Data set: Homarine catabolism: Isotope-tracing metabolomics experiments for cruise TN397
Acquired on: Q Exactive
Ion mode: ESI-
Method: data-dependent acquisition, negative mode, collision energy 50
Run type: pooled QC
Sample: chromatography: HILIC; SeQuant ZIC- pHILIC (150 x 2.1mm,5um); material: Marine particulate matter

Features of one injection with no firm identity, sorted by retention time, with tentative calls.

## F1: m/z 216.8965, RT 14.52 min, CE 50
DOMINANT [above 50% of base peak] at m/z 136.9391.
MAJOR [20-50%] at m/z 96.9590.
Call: Reads as inorganic or metal-containing ion. Confidence 0.80.

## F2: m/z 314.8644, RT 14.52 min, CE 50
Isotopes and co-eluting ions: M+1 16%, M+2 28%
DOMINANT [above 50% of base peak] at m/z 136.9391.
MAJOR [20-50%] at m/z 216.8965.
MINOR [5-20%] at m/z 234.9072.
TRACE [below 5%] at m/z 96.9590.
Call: Reads as inorganic or metal-containing ion. Confidence 0.80.

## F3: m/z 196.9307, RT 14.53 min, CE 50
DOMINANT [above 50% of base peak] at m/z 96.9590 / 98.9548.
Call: Reads as inorganic or metal-containing ion. Confidence 0.65. The spectrum may be mixed.

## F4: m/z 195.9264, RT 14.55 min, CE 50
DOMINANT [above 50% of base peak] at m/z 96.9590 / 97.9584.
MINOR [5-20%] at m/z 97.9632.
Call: Reads as inorganic or metal-containing ion. A better scan would help confirm this. Confidence 0.78.

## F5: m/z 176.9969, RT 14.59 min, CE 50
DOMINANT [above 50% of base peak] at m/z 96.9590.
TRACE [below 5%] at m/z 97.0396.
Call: Likely formula C4H6N2O4S ([M-H]-, ion C4H5N2O4S-). A better scan would help confirm this. Confidence 0.84. The spectrum may be mixed.
Possible structures for C4H6N2O4S [M-H]- (probability): O=S(=O)(O)OCc1cnc[nH]1 (in silico): 18%; not listed: 82%
Annotated peaks: 96.9590 HO4S- (C4H4N2 lost); 97.0396 C4H5N2O- (SO3 lost)

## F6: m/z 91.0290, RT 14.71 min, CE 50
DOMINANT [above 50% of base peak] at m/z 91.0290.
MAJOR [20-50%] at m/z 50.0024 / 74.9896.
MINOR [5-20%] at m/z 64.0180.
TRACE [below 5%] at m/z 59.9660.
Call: Tentative composition C5H3N2-. Possibly formed in the source. Confidence 0.80.
Annotated peaks: 50.0024 C3N- (C2H3N lost); 64.0180 C4H2N- (HCN lost); 91.0290 precursor

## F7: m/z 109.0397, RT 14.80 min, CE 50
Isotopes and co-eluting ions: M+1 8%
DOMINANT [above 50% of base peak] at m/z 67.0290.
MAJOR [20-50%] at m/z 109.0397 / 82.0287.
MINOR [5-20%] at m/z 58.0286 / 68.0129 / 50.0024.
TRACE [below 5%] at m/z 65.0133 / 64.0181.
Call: Tentative composition C5H5N2O-. The call may need more than this one scan. Confidence 0.74.
Annotated peaks: 50.0024 C3N- (C2H5NO lost); 65.0133 C3HN2- (C2H4O lost); 67.0290 C3H3N2- (C2H2O lost); 68.0129 C3H2NO- (C2H3N lost); 82.0287 C4H4NO- (HCN lost); 109.0397 precursor

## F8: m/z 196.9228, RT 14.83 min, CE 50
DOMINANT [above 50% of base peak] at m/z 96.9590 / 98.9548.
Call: Reads as inorganic or metal-containing ion. Confidence 0.80.

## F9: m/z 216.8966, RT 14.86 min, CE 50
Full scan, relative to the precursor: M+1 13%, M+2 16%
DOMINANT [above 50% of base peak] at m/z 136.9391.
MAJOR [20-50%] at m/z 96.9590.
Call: Reads as inorganic or metal-containing ion. Confidence 0.80.

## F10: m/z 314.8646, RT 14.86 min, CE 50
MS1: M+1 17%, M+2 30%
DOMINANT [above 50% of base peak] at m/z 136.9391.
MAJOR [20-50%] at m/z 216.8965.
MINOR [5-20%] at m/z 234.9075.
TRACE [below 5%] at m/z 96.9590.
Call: Reads as inorganic or metal-containing ion. Confidence 0.80.

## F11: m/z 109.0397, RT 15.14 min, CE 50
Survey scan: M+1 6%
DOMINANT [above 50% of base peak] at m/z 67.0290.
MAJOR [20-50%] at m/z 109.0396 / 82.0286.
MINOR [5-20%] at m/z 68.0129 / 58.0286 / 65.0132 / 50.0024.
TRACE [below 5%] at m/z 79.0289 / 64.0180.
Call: Tentative composition C5H5N2O-. The call may need more than this one scan. Confidence 0.78.
Annotated peaks: 50.0024 C3N- (C2H5NO lost); 64.0180 C4H2N- (CH3NO lost); 65.0132 C3HN2- (C2H4O lost); 67.0290 C3H3N2- (C2H2O lost); 68.0129 C3H2NO- (C2H3N lost); 79.0289 C4H3N2- (CH2O lost); 82.0286 C4H4NO- (HCN lost); 109.0396 precursor

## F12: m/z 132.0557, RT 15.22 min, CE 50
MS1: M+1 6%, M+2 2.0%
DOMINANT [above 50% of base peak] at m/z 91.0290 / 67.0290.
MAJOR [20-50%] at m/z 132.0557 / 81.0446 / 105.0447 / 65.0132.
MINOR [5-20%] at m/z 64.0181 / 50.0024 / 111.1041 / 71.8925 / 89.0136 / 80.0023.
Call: Tentative composition C7H6N3-. The call may need more than this one scan. Confidence 0.76.
Annotated peaks: 50.0024 C3N- (C4H6N2 lost); 64.0181 C4H2N- (C3H4N2 lost); 65.0132 C3HN2- (C4H5N lost); 67.0290 C3H3N2- (C4H3N lost); 91.0290 C5H3N2- (C2H3N lost); 105.0447 C6H5N2- (HCN lost); 132.0557 precursor

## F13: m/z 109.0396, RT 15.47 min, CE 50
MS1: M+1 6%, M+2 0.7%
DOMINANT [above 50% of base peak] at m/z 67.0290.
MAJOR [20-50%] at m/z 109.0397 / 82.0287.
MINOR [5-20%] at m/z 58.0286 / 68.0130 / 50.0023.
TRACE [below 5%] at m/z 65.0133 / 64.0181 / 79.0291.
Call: Tentative composition C5H5N2O-. The call may need more than this one scan. Confidence 0.77.
Annotated peaks: 50.0023 C3N- (C2H5NO lost); 64.0181 C4H2N- (CH3NO lost); 65.0133 C3HN2- (C2H4O lost); 67.0290 C3H3N2- (C2H2O lost); 68.0130 C3H2NO- (C2H3N lost); 82.0287 C4H4NO- (HCN lost); 109.0397 precursor

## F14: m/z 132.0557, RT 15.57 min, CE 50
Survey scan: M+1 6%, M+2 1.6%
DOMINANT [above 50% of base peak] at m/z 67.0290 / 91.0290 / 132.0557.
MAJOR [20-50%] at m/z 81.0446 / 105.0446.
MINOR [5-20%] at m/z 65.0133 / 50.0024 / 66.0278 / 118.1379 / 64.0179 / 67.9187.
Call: Tentative composition C7H6N3-. The call may need more than this one scan. Confidence 0.75.
Annotated peaks: 50.0024 C3N- (C4H6N2 lost); 64.0179 C4H2N- (C3H4N2 lost); 65.0133 C3HN2- (C4H5N lost); 67.0290 C3H3N2- (C4H3N lost); 91.0290 C5H3N2- (C2H3N lost); 105.0446 C6H5N2- (HCN lost); 132.0557 precursor

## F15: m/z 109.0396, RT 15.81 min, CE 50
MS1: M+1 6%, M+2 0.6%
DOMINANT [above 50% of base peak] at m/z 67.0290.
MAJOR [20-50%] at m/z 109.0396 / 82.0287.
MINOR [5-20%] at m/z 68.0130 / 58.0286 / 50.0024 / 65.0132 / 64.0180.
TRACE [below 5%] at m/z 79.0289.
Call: Tentative composition C5H5N2O-. The call may need more than this one scan. Confidence 0.81.
Annotated peaks: 50.0024 C3N- (C2H5NO lost); 64.0180 C4H2N- (CH3NO lost); 65.0132 C3HN2- (C2H4O lost); 67.0290 C3H3N2- (C2H2O lost); 68.0130 C3H2NO- (C2H3N lost); 82.0287 C4H4NO- (HCN lost); 109.0396 precursor

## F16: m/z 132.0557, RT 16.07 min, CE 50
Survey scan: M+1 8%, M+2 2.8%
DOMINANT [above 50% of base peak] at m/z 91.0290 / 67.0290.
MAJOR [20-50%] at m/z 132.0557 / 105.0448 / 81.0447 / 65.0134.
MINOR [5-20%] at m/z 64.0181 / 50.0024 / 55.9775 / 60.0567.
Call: Tentative composition C7H6N3-. The call may need more than this one scan. Confidence 0.75.
Annotated peaks: 50.0024 C3N- (C4H6N2 lost); 64.0181 C4H2N- (C3H4N2 lost); 65.0134 C3HN2- (C4H5N lost); 67.0290 C3H3N2- (C4H3N lost); 91.0290 C5H3N2- (C2H3N lost); 105.0448 C6H5N2- (HCN lost); 132.0557 precursor

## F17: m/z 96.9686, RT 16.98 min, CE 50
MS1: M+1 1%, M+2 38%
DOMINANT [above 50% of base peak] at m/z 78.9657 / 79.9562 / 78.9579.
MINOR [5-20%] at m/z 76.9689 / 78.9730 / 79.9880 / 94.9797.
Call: Reads as inorganic or metal-containing ion. Confidence 0.80.

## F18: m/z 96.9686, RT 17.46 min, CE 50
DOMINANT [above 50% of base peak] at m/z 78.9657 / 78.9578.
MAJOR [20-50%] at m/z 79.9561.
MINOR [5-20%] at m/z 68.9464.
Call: Reads as inorganic or metal-containing ion. A better scan would help confirm this. Confidence 0.76.

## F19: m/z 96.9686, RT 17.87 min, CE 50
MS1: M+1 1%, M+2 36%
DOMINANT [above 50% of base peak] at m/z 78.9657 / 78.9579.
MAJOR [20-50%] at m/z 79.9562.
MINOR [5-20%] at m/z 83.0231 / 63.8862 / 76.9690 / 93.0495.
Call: Reads as inorganic or metal-containing ion. Confidence 0.80.

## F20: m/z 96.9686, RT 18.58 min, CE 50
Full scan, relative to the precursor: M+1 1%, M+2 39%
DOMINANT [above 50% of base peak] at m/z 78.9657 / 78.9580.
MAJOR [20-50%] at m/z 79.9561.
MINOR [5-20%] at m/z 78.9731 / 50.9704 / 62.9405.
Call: Reads as inorganic or metal-containing ion. A better scan would help confirm this. Confidence 0.71.

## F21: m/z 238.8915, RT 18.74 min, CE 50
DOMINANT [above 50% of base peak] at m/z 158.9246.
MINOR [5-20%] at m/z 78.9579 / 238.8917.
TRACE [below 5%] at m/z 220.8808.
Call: Reads as inorganic or metal-containing ion. Confidence 0.80.

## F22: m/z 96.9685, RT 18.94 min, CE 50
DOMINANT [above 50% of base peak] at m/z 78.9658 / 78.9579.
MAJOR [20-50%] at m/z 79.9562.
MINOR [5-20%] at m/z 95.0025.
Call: Reads as inorganic or metal-containing ion. Confidence 0.80.

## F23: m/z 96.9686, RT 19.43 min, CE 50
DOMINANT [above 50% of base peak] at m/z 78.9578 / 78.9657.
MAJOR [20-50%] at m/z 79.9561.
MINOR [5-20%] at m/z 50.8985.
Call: Reads as inorganic or metal-containing ion. Confidence 0.80.

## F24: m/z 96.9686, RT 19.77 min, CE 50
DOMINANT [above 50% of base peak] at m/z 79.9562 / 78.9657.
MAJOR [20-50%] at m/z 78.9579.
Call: Reads as inorganic or metal-containing ion. A better scan would help confirm this. Confidence 0.76. The spectrum may be mixed.

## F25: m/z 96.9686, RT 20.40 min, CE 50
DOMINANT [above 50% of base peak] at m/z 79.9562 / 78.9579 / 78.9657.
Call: Reads as inorganic or metal-containing ion. Confidence 0.80.
